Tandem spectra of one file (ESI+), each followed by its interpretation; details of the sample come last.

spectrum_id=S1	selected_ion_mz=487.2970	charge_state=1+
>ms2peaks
• 375.1724	1.00 <C21H28O4P+ loss of C8H16>
• 319.1095	0.54 <C17H20O4P+ loss of C12H24>
• 263.0468	0.43 <C13H12O4P+>
• 431.2350	0.18 <C25H36O4P+ loss of C4H8>
//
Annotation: Tentatively CC(C)(C)c1cc2c(c(C(C)(C)C)c1)OP(=O)(O)Oc1c(cc(C(C)(C)C)cc1C(C)(C)C)C2 (C29H43O4P, [M+H]+). Class: Organic phosphoric acids and derivatives. RT 331 s.
Possible structures for C29H43O4P [M+H]+ (probability): 54% CC(C)(C)c1cc2c(c(C(C)(C)C)c1)OP(=O)(O)Oc1c(cc(C(C)(C)C)cc1C(C)(C)C)C2 | 4% CC(C)(C)c1ccc2c(C(C)(C)C)c1Cc1c(C(C)(C)C)ccc(c1C(C)(C)C)OP(=O)(O)O2 | 4% COP1(=O)Oc2c(cc(C(C)(C)C)cc2C(C)(C)C)-c2cc(C(C)(C)C)cc(C(C)(C)C)c2O1 | 4% CC(C)(C)c1cc2c(c(C(C)(C)C)c1)Cc1c(cc(C(C)(C)C)cc1C(C)(C)C)OP(=O)(O)O2 | 34% none of these

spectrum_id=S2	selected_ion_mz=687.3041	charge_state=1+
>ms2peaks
• 575.5037	1.00
• 95.0856	0.39 <C7H11+>
• 81.0701	0.32 <C6H9+>
• 687.3024	0.32 <precursor>
• 109.1011	0.19 <C8H13+>
• 655.2786	0.13
• 612.2579	0.12
• 627.2816	0.11 <C35H39N4O7+ loss of C2H4O2>
• 83.0857	0.11 <C6H11+>
• 169.0261	0.10
//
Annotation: Tentative composition C37H43N4O9+. The call may need more than this one scan. RT 330 s.

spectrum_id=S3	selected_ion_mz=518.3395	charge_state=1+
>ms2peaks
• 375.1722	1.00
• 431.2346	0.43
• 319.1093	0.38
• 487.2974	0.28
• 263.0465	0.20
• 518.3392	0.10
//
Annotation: Precursor loses CH5N to 487.2974. Formula candidates: C30H49NO4P+ (100% of fragment height). RT 331 s.

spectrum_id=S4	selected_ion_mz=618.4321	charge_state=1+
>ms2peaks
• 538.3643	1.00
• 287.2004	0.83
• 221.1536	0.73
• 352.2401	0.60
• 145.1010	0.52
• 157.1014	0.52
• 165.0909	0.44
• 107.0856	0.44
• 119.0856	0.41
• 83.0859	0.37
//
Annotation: By mass alone: 157.1014 C12H13+, 145.1010 C11H13+, 119.0856 C9H11+, 107.0856 C8H11+, 83.0859 C6H11+. RT 329 s.

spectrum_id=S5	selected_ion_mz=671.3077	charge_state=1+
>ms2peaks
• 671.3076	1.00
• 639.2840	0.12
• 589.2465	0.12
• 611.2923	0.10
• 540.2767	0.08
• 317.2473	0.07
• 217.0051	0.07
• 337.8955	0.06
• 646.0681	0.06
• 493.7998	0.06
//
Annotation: Composition C37H43N4O8+; not identified further. A better scan would help confirm this. RT 333 s.

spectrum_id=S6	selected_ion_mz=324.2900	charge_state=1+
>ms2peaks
• 282.3155	1.00
• 95.0855	0.93 <C7H11+>
• 324.2900	0.75 <precursor>
• 107.0856	0.74 <C8H11+>
• 81.0699	0.71 <C6H9+>
• 109.1013	0.68 <C8H13+>
• 83.0858	0.42 <C6H11+>
• 161.1325	0.41 <C12H17+ loss of C8H21NO2>
• 275.2000	0.38
• 97.1012	0.34 <C7H13+>
//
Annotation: Composition C20H38NO2+; not identified further. RT 325 s.

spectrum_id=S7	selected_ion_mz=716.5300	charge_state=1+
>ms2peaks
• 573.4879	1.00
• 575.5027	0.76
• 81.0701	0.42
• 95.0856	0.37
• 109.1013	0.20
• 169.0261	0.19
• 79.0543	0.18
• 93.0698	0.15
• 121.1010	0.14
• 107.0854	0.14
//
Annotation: By mass alone: 121.1010 C9H13+, 109.1013 C8H13+, 107.0854 C8H11+, 95.0856 C7H11+, 93.0698 C7H9+, 81.0701 C6H9+, 79.0543 C6H7+. Formula candidates: C39H74NO10+ (89% of fragment height). RT 326 s.

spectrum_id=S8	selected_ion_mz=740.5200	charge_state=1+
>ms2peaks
• 597.4877	1.00 <C39H65O4+ loss of C2H10NO4P>
• 81.0700	0.34 <C6H9+>
• 95.0854	0.30 <C7H11+>
• 93.0700	0.17 <C7H9+>
• 184.0733	0.17 <C5H15NO4P+>
• 109.1014	0.16 <C8H13+>
• 599.5040	0.15 <C39H67O4+ loss of C2H8NO4P>
• 79.0545	0.15 <C6H7+>
• 135.1169	0.13 <C10H15+>
• 121.1015	0.12 <C9H13+>
//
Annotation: Tentative composition C41H75NO8P+. RT 328 s.

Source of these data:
Source: Cucumis melo
Acquired on: q-exactive
Sample: material: stem; time: 45 days plant; treatment: untreated seeds (control)
Dataset: Bacterized plants 2 - control and 3610
